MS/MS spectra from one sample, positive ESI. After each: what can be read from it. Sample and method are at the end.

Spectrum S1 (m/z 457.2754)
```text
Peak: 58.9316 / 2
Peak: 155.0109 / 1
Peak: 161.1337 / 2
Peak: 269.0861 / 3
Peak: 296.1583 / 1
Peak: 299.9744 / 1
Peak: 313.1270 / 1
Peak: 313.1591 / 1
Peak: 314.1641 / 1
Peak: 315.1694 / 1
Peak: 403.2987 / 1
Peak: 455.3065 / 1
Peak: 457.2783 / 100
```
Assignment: Ion formula probably C22H42NaO8+. This scan alone may not settle the call. Elutes at 12.8 min.

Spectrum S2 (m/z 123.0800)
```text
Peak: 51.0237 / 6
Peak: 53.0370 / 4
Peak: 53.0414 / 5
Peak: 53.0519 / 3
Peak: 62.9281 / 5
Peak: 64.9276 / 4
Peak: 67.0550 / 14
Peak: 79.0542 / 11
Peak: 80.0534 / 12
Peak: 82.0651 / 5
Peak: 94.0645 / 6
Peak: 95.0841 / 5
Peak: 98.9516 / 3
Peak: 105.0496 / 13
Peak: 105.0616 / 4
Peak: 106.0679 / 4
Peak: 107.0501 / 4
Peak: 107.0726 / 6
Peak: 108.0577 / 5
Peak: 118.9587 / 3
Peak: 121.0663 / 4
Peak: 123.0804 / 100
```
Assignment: Ion formula C8H11O+; adduct and structure open. Elutes at 12.8 min.

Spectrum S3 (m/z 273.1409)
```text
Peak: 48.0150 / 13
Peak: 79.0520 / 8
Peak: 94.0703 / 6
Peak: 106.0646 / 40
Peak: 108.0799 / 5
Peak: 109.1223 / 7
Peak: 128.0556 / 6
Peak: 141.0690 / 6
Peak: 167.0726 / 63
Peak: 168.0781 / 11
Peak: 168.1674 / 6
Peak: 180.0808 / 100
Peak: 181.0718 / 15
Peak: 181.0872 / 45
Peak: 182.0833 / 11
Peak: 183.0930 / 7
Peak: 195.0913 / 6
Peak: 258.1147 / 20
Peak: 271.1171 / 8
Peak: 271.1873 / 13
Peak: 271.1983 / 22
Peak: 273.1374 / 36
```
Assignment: Ion formula probably C16H21N2S+. Estimated probability 0.54. Elutes at 12.9 min.
Structure candidates for C16H20N2S [M+H]+, most likely first: 4-[3-(3-pyridin-4-ylpropylsulfanyl)propyl]pyridine, c1cc(CCCSCCCc2ccncc2)ccn1 (20%); other (80%)

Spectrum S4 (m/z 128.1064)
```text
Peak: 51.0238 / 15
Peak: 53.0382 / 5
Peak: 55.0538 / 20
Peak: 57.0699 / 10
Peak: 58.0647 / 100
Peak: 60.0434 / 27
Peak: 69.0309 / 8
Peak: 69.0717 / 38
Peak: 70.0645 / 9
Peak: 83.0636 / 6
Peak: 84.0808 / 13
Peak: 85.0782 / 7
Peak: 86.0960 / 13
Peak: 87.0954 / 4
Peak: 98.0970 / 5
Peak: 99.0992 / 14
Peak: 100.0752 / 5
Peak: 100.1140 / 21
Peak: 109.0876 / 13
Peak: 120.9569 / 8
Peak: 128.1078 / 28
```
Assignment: Ion C7H14NO+, likely [M+H]+ of C7H13NO; structure open. Estimated probability 0.81. Elutes at 13.0 min.

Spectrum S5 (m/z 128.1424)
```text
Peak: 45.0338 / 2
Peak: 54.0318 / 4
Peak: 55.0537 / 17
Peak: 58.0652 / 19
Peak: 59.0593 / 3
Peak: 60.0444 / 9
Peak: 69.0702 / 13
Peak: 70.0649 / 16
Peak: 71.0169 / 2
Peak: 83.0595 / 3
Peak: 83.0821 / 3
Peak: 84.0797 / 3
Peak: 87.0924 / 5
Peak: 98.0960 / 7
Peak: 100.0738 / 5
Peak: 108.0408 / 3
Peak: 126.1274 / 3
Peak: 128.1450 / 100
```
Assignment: Mass differences fit C3H9N to 69.0702. Fragments with one fitting formula: 126.1274 C8H16N+, 98.0960 C6H12N+, 70.0649 C4H8N+, 69.0702 C5H9+, 58.0652 C3H8N+, 55.0537 C4H7+. Possible markers: 70.0649 (proline immonium). Elutes at 13.0 min.

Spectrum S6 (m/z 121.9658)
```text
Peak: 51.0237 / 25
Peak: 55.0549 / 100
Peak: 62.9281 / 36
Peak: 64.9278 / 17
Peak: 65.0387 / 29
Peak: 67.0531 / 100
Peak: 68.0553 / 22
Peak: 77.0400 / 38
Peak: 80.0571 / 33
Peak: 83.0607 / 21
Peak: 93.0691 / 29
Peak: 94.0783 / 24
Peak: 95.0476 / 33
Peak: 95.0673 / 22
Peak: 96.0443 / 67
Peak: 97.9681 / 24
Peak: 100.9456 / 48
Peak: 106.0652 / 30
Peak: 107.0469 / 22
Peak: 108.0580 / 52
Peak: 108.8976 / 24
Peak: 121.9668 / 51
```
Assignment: Unknown. Elutes at 13.0 min.

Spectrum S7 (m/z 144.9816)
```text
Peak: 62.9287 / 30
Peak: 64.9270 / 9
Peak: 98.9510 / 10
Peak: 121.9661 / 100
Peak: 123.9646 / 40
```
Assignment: Likely inorganic or metal-containing ion. Estimated probability 0.80. Elutes at 13.1 min.

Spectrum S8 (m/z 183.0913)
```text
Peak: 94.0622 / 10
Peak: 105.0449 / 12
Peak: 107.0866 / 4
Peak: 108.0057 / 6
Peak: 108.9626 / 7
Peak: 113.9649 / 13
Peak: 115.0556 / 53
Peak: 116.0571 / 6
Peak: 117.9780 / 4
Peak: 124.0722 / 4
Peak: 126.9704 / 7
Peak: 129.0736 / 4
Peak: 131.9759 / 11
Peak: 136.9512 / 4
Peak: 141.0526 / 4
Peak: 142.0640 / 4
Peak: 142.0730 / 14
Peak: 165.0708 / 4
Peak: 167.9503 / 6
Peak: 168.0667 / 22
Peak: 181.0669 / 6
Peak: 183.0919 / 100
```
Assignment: Ion formula C12H11N2+; adduct and structure open. Elutes at 13.1 min.

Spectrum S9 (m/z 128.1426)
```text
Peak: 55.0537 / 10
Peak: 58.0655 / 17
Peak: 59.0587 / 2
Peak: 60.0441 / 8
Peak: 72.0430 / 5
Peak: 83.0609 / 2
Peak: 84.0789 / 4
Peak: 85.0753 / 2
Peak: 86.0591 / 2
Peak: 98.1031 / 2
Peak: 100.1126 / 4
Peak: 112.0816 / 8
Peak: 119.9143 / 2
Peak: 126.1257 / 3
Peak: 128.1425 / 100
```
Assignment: Ion C8H18N+, likely [M+H]+ of C8H17N; structure open. Elutes at 13.4 min.

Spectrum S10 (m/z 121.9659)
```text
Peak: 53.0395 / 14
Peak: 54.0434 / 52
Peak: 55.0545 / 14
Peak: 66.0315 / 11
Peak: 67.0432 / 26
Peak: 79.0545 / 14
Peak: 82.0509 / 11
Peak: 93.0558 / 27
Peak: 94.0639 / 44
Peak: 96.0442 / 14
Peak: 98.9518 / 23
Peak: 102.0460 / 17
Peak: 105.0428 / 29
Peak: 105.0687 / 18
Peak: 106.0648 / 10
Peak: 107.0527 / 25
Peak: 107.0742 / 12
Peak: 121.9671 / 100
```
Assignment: Unassigned. Elutes at 13.4 min.

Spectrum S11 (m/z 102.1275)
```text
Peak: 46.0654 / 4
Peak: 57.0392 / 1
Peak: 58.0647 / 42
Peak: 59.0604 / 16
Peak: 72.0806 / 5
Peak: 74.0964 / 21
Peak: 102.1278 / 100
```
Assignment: [M+H]+ of C6H15N, probably Triethylamine, CCN(CC)CC. Likely class: Organonitrogen compounds. Estimated probability 0.82. Elutes at 13.4 min.
Structure candidates for C6H15N [M+H]+, most likely first: Triethylamine, CCN(CC)CC (82%); other (18%)

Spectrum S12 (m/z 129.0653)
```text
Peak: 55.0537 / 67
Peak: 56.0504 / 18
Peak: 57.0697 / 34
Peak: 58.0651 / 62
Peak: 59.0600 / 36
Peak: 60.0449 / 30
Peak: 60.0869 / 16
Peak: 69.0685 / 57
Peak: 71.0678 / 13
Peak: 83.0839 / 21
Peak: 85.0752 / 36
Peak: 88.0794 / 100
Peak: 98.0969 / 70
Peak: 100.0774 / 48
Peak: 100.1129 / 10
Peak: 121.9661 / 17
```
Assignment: Ion formula C5H9N2O2+; adduct and structure open. This scan alone may not settle the call. Elutes at 13.4 min.

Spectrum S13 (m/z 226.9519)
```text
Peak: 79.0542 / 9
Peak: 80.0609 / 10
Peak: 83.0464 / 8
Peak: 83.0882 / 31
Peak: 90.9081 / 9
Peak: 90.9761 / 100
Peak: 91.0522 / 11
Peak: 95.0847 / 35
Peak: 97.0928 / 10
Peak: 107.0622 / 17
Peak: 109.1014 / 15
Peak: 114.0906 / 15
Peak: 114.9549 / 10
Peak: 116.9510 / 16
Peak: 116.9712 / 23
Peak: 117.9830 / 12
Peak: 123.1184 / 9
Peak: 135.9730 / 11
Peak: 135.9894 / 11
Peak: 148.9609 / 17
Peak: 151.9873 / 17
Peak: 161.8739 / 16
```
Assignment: Not annotated. Elutes at 13.6 min.

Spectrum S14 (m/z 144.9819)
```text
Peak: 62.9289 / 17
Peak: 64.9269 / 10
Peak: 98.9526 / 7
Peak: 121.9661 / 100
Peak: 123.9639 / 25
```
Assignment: Likely inorganic or metal-containing ion. Estimated probability 0.80. Elutes at 13.7 min.

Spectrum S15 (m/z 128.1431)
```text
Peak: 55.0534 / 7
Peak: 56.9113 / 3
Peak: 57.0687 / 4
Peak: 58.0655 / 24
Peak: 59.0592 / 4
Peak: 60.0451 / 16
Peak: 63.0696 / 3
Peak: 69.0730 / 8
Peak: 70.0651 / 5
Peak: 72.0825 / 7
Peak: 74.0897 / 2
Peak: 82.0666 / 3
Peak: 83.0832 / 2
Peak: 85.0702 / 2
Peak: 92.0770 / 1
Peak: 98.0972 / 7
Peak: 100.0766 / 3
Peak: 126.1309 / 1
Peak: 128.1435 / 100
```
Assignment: Ion formula C8H18N+; adduct and structure open. This scan alone may not settle the call. Elutes at 13.8 min.

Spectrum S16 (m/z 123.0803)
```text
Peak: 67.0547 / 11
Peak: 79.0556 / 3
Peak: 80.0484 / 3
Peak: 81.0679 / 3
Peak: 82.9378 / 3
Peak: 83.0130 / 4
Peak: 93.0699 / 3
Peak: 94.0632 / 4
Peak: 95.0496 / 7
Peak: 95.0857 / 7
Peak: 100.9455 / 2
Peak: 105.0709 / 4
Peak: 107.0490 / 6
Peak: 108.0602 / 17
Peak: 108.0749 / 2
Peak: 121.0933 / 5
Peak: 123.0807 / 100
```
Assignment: Ion formula C8H11O+; adduct and structure open. This scan alone may not settle the call. Elutes at 13.8 min.

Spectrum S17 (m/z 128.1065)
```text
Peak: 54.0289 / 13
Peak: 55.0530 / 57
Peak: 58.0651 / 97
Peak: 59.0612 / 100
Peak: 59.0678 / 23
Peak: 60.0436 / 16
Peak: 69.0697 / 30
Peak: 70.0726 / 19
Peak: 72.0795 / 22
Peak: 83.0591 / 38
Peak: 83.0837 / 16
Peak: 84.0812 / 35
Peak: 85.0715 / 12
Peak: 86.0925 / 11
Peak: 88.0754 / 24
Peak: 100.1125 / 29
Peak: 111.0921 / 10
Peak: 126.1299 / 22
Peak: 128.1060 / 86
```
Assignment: Ion formula C7H14NO+; adduct and structure open. This scan alone may not settle the call. Elutes at 13.8 min.

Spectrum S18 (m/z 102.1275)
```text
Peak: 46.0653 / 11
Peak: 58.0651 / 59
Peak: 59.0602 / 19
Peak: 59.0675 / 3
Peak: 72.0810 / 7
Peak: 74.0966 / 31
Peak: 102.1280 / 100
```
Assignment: [M+H]+ of C6H15N, probably Triethylamine, CCN(CC)CC. Likely class: Organonitrogen compounds. Estimated probability 0.82. Elutes at 13.8 min.
Structure candidates for C6H15N [M+H]+, most likely first: Triethylamine, CCN(CC)CC (82%); other (18%)

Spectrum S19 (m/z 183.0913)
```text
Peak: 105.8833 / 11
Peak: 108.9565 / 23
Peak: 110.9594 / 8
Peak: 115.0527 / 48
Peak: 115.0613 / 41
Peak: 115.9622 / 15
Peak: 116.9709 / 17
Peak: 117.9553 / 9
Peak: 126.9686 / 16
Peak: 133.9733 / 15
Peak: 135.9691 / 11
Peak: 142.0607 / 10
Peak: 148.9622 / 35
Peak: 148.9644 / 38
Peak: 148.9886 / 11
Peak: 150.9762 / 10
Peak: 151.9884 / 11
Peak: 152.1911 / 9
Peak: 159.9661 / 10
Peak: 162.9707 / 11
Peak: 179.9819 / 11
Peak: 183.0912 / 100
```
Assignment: Ion formula probably C12H11N2+. This scan alone may not settle the call. Much of the strong signal is not assigned to this ion. Elutes at 13.9 min.

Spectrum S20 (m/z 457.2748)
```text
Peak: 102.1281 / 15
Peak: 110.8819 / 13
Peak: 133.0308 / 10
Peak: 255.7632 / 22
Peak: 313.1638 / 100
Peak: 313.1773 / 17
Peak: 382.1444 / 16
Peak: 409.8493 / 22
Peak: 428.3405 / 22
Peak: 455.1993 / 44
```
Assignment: Ion formula probably C22H42NaO8+. This scan alone may not settle the call. Elutes at 13.9 min.

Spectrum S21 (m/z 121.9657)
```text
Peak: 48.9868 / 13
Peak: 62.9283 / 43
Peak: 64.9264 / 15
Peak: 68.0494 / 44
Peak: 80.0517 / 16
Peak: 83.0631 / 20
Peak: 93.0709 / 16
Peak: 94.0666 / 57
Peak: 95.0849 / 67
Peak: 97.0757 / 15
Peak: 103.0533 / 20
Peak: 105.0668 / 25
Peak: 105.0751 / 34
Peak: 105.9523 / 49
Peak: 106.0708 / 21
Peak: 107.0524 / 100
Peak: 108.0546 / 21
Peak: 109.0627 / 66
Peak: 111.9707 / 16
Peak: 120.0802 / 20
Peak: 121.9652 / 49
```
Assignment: Not annotated. Elutes at 14.0 min.

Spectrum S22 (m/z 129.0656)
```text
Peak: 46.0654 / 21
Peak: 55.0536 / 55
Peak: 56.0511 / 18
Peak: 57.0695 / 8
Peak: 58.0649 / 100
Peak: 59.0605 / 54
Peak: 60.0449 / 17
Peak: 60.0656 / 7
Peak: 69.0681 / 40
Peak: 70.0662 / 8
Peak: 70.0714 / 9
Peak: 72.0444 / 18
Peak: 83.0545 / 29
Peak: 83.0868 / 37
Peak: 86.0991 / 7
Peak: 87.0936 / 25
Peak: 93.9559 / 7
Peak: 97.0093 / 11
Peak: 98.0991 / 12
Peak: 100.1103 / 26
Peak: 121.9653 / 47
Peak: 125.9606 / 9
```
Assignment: Ion C5H9N2O2+, likely [M+H]+ of C5H8N2O2; structure open. Estimated probability 0.85. Elutes at 14.1 min.

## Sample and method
Sample origin: Dictyotales
MS platform: UHPLC-ESI-MS qTof
Preparation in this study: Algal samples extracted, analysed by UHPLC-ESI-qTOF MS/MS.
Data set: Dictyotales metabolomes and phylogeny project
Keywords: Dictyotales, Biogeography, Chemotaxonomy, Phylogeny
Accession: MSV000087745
